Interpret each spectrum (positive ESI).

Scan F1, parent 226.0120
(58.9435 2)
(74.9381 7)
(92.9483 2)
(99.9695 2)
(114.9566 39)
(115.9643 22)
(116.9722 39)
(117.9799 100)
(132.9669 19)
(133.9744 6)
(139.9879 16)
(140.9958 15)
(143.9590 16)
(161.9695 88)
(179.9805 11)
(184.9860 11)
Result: Reads as inorganic or metal-containing ion. tR 474 s.

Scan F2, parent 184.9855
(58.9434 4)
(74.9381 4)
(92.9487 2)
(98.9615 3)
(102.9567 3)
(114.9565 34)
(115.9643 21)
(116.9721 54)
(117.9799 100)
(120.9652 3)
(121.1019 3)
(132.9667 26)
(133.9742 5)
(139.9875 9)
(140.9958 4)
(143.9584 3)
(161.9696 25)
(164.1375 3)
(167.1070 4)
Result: Reads as inorganic or metal-containing ion. tR 493 s.

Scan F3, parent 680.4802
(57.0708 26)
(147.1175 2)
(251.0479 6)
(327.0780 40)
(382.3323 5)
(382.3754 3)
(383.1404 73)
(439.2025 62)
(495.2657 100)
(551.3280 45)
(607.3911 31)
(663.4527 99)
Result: [M+NH4]+ of C42H63O4P, probably Tris(2,4-di-tert-butylphenyl)phosphate, CC(C)(C)c1ccc(OP(=O)(Oc2ccc(C(C)(C)C)cc2C(C)(C)C)Oc2ccc(C(C)(C)C)cc2C(C)(C)C)c(C(C)(C)C)c1. tR 482 s.
Chance of each structure for C42H63O4P [M+NH4]+: Tris(2,4-di-tert-butylphenyl)phosphate, CC(C)(C)c1ccc(OP(=O)(Oc2ccc(C(C)(C)C)cc2C(C)(C)C)Oc2ccc(C(C)(C)C)cc2C(C)(C)C)c(C(C)(C)C)c1: 0.83; not listed: 0.17
Peak assignments: 663.4527: C42H64O4P+ loss of NH3; 607.3911: C38H56O4P+ loss of C4H11N; 551.3280: C34H48O4P+ loss of C8H19N; 495.2657: C30H40O4P+ loss of C12H27N; 439.2025: C26H32O4P+; 383.1404: C22H24O4P+; 327.0780: C18H16O4P+; 251.0479: C12H12O4P+; 57.0708: C4H9+ (*C(C)(C)C)

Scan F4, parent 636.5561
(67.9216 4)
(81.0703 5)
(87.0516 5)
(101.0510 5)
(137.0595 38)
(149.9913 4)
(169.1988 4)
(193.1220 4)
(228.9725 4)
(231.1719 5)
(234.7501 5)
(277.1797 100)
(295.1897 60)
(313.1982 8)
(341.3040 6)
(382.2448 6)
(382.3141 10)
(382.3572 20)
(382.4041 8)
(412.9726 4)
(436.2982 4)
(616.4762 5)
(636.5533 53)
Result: Ion formula probably C39H74NO5+. tR 469 s.
Peak assignments: 636.5533: C39H74NO5+ precursor; 382.4041: C25H52NO+; 341.3040: C21H41O3+; 295.1897: C17H27O4+; 277.1797: C17H25O3+; 193.1220: C12H17O2+; 137.0595: C8H9O2+; 81.0703: C6H9+

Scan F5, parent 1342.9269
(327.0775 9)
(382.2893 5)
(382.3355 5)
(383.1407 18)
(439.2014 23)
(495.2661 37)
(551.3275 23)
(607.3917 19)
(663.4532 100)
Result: Ion formula C84H130NO8P2+; adduct and structure open. This ion alone may not settle the call. Some main peaks are unassigned, so the spectrum may be mixed. tR 483 s.

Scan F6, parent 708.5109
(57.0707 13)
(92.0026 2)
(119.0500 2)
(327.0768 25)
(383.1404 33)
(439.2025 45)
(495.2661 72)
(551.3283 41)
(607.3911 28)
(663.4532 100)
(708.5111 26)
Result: Losses from the precursor: C2H7N to 663.4532. Low-mass fragments fit 57.0707 C4H9+. tR 483 s.

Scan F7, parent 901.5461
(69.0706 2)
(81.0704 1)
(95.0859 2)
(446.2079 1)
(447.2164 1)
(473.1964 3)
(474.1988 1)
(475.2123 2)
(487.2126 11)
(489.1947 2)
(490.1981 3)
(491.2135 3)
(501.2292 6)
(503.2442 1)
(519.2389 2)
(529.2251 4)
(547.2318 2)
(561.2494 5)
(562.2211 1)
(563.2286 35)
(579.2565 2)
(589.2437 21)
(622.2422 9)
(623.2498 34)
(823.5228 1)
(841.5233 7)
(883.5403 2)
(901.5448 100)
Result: Likely formula C55H72N4O7 ([M+H]+, ion C55H73N4O7+). tR 484 s.
Chance of each structure for C55H72N4O7 [M+H]+: C=CC1=C(C)C2=NC1=CC1=NC(=C(CC)C1=CO)C=c1[nH]c3c(c1C)C(=O)C(O)(C(=O)OC)C=3C1=NC(=C2)C(C)C1CCC(=O)OCC=C(C)CCCC(C)CCCC(C)CCCC(C)C: 0.14; C=CC1=C(C)C2=NC1=CC1=NC(=CC3=NC4=C(C5=NC(=C2)C(C)C5CCC(=O)OCC=C(C)CCCC(C)CCCC(C)CCCC(C)C)C(O)(C(=O)OC)OC(=O)C4=C3C)C(CC)=C1C (in silico): 0.04; not listed: 0.82
Peak assignments: 901.5448: C55H73N4O7+ precursor; 883.5403: C55H71N4O6+ loss of H2O; 841.5233: C53H69N4O5+ loss of C2H4O2; 623.2498: C35H35N4O7+; 622.2422: C35H34N4O7+•; 589.2437: C35H33N4O5+; 563.2286: C33H31N4O5+; 561.2494: C34H33N4O4+; 491.2135: C35H27N2O+; 490.1981: C27H28N3O6+; 95.0859: C7H11+; 81.0704: C6H9+; 69.0706: C5H9+

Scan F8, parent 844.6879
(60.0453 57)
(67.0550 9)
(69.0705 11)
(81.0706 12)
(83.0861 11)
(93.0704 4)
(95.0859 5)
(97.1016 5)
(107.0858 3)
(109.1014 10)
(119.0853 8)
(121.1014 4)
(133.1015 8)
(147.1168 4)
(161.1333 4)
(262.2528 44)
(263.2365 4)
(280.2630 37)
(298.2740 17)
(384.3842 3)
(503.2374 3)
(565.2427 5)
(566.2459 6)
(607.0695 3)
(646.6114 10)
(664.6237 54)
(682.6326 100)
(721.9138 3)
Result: Tentatively the lipid HexCer 42:1;O4 (C48H93NO10, [M+H]+). tR 476 s.
Peak assignments: 682.6326: C42H84NO5+ loss of C6H10O5; 664.6237: C42H82NO4+ loss of C6H12O6; 646.6114: C42H80NO3+ loss of C6H14O7; 298.2740: C18H36NO2+; 280.2630: C18H34NO+; 262.2528: C18H32N+; 133.1015: C10H13+; 121.1014: C9H13+; 119.0853: C9H11+; 109.1014: C8H13+; 97.1016: C7H13+; 95.0859: C7H11+; 93.0704: C7H9+; 83.0861: C6H11+; 81.0706: C6H9+; 69.0705: C5H9+; 67.0550: C5H7+; 60.0453: C2H6NO+

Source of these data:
Source: Persicaria chinensis
Mass spectrometer: Q Exactive
Study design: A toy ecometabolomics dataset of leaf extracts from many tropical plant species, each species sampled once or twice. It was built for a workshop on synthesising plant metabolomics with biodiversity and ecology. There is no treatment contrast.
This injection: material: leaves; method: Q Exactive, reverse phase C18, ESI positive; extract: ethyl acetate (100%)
Dataset: sdiv ecometabolomics toydataset
Repository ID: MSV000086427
